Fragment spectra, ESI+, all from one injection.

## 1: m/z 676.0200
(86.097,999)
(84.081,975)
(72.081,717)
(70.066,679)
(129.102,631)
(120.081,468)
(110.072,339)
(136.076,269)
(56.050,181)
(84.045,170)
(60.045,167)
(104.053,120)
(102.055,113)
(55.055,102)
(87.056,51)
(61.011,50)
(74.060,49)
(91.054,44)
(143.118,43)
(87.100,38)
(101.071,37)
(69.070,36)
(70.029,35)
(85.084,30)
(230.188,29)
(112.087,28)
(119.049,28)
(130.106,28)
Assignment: Low-mass fragments fit 136.076 C8H10NO+, 129.102 C6H13N2O+, 120.081 C8H10N+, 102.055 C4H8NO2+, 87.056 C3H7N2O+, 86.097 C5H12N+, 84.081 C5H10N+, 84.045 C4H6NO+, 72.081 C4H10N+, 70.066 C4H8N+, 60.045 C2H6NO+, 56.050 C3H6N+, 55.055 C4H7+. Retention time: 279 s.

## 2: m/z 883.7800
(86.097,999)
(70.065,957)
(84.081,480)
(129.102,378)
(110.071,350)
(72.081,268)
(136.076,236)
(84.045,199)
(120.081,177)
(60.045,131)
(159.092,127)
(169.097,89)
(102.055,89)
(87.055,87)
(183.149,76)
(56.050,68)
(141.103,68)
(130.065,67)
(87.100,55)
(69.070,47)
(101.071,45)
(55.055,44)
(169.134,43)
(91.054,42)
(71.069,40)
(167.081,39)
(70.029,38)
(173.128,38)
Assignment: Low-mass fragments fit 159.092 C10H11N2+, 141.103 C7H13N2O+, 136.076 C8H10NO+, 130.065 C9H8N+, 129.102 C6H13N2O+, 120.081 C8H10N+, 110.071 C5H8N3+, 102.055 C4H8NO2+, 87.055 C3H7N2O+, 86.097 C5H12N+, 84.081 C5H10N+, 84.045 C4H6NO+, 72.081 C4H10N+, 70.065 C4H8N+, 60.045 C2H6NO+, 56.050 C3H6N+. Retention time: 270 s.

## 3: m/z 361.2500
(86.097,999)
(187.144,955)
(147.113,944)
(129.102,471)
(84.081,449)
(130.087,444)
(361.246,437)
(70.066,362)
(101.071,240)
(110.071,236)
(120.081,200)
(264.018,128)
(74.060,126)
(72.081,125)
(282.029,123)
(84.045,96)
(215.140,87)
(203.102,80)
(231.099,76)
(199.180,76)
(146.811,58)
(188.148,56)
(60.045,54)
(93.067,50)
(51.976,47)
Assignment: Low-mass fragments fit 147.113 C6H15N2O2+, 130.087 C6H12NO2+, 129.102 C6H13N2O+, 120.081 C8H10N+, 110.071 C5H8N3+, 101.071 C4H9N2O+, 86.097 C5H12N+, 84.081 C5H10N+, 84.045 C4H6NO+, 74.060 C3H8NO+, 72.081 C4H10N+, 70.066 C4H8N+, 60.045 C2H6NO+. Candidate ion formulas, none certain: C21H33N2O3+ (score 0.11, explains 80%). Retention time: 80 s.

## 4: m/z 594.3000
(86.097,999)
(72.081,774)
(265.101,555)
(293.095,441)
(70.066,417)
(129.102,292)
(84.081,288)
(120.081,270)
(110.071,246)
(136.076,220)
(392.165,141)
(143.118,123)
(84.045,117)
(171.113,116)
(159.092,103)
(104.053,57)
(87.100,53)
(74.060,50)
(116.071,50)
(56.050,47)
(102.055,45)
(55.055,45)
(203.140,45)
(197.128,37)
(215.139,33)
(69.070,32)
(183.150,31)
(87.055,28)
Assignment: Low-mass fragments fit 159.092 C10H11N2+, 143.118 C7H15N2O+, 136.076 C8H10NO+, 129.102 C6H13N2O+, 120.081 C8H10N+, 110.071 C5H8N3+, 86.097 C5H12N+, 84.081 C5H10N+, 84.045 C4H6NO+, 74.060 C3H8NO+, 72.081 C4H10N+, 70.066 C4H8N+. Candidate ion formulas, none certain: C33H44N3O5S+ (score 0.14, explains 98%). Retention time: 215 s.

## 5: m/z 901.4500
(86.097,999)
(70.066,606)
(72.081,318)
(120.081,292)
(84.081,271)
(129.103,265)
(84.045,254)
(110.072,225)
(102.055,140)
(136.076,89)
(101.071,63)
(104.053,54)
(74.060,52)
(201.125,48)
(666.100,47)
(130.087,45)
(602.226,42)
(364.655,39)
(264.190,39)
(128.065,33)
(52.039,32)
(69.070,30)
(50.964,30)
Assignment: Low-mass fragments fit 136.076 C8H10NO+, 129.103 C6H13N2O+, 120.081 C8H10N+, 110.072 C5H8N3+, 102.055 C4H8NO2+, 101.071 C4H9N2O+, 86.097 C5H12N+, 84.081 C5H10N+, 84.045 C4H6NO+, 74.060 C3H8NO+, 72.081 C4H10N+, 70.066 C4H8N+. Retention time: 223 s.

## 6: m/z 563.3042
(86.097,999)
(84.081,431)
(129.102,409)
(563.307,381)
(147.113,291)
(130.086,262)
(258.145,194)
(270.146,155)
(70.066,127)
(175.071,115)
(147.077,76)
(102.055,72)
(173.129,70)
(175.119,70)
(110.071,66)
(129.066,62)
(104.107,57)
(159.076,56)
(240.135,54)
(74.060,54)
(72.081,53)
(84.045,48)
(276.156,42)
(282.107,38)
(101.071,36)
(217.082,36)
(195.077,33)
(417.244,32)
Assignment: Low-mass fragments fit 173.129 C8H17N2O2+, 159.076 C6H11N2O3+, 147.113 C6H15N2O2+, 147.077 C5H11N2O3+, 129.102 C6H13N2O+, 129.066 C5H9N2O2+, 110.071 C5H8N3+, 104.107 C5H14NO+, 102.055 C4H8NO2+, 86.097 C5H12N+, 84.081 C5H10N+, 74.060 C3H8NO+, 72.081 C4H10N+, 70.066 C4H8N+. Retention time: 20 s.

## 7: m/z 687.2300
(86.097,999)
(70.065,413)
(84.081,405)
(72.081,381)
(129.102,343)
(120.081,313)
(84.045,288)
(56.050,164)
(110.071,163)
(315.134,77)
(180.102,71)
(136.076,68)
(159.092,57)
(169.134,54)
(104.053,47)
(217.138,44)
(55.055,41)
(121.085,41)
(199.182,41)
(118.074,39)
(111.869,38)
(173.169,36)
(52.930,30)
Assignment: Low-mass fragments fit 169.134 C9H17N2O+, 159.092 C10H11N2+, 136.076 C8H10NO+, 129.102 C6H13N2O+, 120.081 C8H10N+, 110.071 C5H8N3+, 86.097 C5H12N+, 84.081 C5H10N+, 84.045 C4H6NO+, 72.081 C4H10N+, 70.065 C4H8N+, 56.050 C3H6N+. Retention time: 261 s.

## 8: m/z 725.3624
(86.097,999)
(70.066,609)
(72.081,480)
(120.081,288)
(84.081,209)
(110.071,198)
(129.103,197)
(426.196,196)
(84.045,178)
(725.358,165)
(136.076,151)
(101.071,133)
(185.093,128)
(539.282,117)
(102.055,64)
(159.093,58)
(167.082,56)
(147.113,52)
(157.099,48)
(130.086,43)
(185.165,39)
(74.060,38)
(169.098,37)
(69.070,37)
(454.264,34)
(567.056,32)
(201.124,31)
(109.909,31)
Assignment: Low-mass fragments fit 147.113 C6H15N2O2+, 136.076 C8H10NO+, 129.103 C6H13N2O+, 120.081 C8H10N+, 110.071 C5H8N3+, 102.055 C4H8NO2+, 101.071 C4H9N2O+, 86.097 C5H12N+, 84.081 C5H10N+, 84.045 C4H6NO+, 72.081 C4H10N+, 70.066 C4H8N+. Retention time: 196 s.

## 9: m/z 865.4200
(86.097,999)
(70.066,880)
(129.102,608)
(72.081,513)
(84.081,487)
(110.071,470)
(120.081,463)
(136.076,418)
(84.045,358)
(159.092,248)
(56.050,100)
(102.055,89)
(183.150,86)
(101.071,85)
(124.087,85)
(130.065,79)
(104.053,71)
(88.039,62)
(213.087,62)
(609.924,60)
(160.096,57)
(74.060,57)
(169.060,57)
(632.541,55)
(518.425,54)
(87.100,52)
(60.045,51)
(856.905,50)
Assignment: Low-mass fragments fit 159.092 C10H11N2+, 136.076 C8H10NO+, 130.065 C9H8N+, 129.102 C6H13N2O+, 124.087 C6H10N3+, 120.081 C8H10N+, 110.071 C5H8N3+, 102.055 C4H8NO2+, 101.071 C4H9N2O+, 88.039 C3H6NO2+, 86.097 C5H12N+, 84.081 C5H10N+, 84.045 C4H6NO+, 74.060 C3H8NO+, 72.081 C4H10N+, 70.066 C4H8N+, 60.045 C2H6NO+, 56.050 C3H6N+. Retention time: 246 s.

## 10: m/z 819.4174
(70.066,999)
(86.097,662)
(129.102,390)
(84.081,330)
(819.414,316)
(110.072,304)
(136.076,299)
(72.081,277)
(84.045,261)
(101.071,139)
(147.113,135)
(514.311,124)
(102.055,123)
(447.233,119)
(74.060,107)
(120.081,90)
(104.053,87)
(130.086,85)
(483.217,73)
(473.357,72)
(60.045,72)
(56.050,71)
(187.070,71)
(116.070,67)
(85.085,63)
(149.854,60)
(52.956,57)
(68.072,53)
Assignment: Low-mass fragments fit 147.113 C6H15N2O2+, 136.076 C8H10NO+, 129.102 C6H13N2O+, 120.081 C8H10N+, 116.070 C5H10NO2+, 102.055 C4H8NO2+, 101.071 C4H9N2O+, 86.097 C5H12N+, 84.081 C5H10N+, 84.045 C4H6NO+, 74.060 C3H8NO+, 72.081 C4H10N+, 70.066 C4H8N+, 60.045 C2H6NO+, 56.050 C3H6N+. Retention time: 175 s.

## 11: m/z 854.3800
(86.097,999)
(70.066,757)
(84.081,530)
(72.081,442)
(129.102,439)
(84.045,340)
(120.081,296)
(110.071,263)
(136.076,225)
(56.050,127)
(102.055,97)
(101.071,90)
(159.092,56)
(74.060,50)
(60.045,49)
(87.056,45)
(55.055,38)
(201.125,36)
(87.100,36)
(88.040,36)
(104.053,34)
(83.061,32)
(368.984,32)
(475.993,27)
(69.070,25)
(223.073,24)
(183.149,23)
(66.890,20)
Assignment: Low-mass fragments fit 159.092 C10H11N2+, 136.076 C8H10NO+, 120.081 C8H10N+, 110.071 C5H8N3+, 102.055 C4H8NO2+, 101.071 C4H9N2O+, 86.097 C5H12N+, 84.081 C5H10N+, 84.045 C4H6NO+, 72.081 C4H10N+, 70.066 C4H8N+, 56.050 C3H6N+. Retention time: 272 s.

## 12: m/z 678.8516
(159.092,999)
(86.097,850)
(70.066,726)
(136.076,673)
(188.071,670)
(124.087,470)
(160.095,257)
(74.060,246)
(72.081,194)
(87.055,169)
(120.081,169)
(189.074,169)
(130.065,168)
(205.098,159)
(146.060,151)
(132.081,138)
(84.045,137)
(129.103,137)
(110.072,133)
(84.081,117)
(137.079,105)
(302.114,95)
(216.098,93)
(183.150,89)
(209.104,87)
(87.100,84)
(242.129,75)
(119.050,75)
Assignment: Low-mass fragments fit 159.092 C10H11N2+, 136.076 C8H10NO+, 132.081 C9H10N+, 130.065 C9H8N+, 129.103 C6H13N2O+, 124.087 C6H10N3+, 120.081 C8H10N+, 110.072 C5H8N3+, 87.055 C3H7N2O+, 86.097 C5H12N+, 84.081 C5H10N+, 84.045 C4H6NO+, 74.060 C3H8NO+, 72.081 C4H10N+, 70.066 C4H8N+. Retention time: 204 s.

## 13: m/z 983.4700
(86.097,999) [C5H12N+]
(70.066,896) [C4H8N+]
(110.072,573) [C5H8N3+]
(129.102,502) [C6H13N2O+]
(84.081,500) [C5H10N+]
(72.081,424) [C4H10N+]
(136.076,385) [C8H10NO+]
(120.081,319) [C8H10N+]
(84.044,177) [C4H6NO+]
(159.092,114) [C10H11N2+]
(102.055,94) [C4H8NO2+]
(130.066,79) [C9H8N+]
(115.086,76) [C5H11N2O+]
(74.060,73) [C3H8NO+]
(124.087,63) [C6H10N3+]
(755.872,61)
(56.050,61) [C3H6N+]
(741.228,60)
(197.130,57)
(83.060,53) [C4H7N2+]
(55.055,52) [C4H7+]
(162.993,49)
(197.839,46)
Assignment: Likely formula C21H37N3O8S ([2M+H]+, ion C42H75N6O16S2+). Class: Carboxylic acids and derivatives. Another ion of the same compound would help confirm this. Retention time: 248 s.

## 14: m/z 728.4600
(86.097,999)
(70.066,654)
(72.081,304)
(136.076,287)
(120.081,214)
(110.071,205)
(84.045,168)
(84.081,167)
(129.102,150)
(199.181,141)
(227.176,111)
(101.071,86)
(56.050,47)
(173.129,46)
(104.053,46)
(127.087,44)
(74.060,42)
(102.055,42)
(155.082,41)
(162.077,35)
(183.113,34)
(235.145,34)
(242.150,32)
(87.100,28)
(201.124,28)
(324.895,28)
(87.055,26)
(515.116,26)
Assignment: Low-mass fragments fit 136.076 C8H10NO+, 129.102 C6H13N2O+, 120.081 C8H10N+, 110.071 C5H8N3+, 101.071 C4H9N2O+, 86.097 C5H12N+, 84.081 C5H10N+, 84.045 C4H6NO+, 72.081 C4H10N+, 70.066 C4H8N+. Retention time: 207 s.

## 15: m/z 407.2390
(110.071,999) [C5H8N3+]
(209.140,553) [C10H17N4O+]
(86.097,509) [C5H12N+]
(129.102,481) [C6H13N2O+]
(84.081,443) [C5H10N+]
(70.066,372) [C4H8N+]
(164.119,282) [C9H14N3+]
(72.081,220) [C4H10N+]
(120.081,171) [C8H10N+]
(237.135,169)
(84.045,123) [C4H6NO+]
(138.066,95) [C6H8N3O+]
(147.113,80) [C6H15N2O2+]
(130.086,77) [C6H12NO2+]
(187.145,67) [C9H19N2O2+]
(136.076,61) [C8H10NO+]
(102.055,56) [C4H8NO2+]
(201.124,52) [C9H17N2O3+]
(101.071,49) [C4H9N2O+]
(192.114,44) [C10H14N3O+]
(332.209,42) [C17H26N5O2+]
(74.060,42) [C3H8NO+]
(56.050,40) [C3H6N+]
(175.119,39)
(101.108,37)
(115.087,33)
(87.100,20)
Assignment: Ion formula probably C17H32N6NaO4+. Another ion of the same compound would help confirm this. Retention time: 143 s.

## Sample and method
Species: Mus musculus
Instrument: Q Exactive
Preparation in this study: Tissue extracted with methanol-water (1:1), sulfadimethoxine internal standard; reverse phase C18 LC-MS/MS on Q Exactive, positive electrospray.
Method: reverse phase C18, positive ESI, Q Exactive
Extract: methanol-water (1:1)
Material: colon
Dataset: ABX 3D Mouse Plates 1-16
Tags: 3DMouse
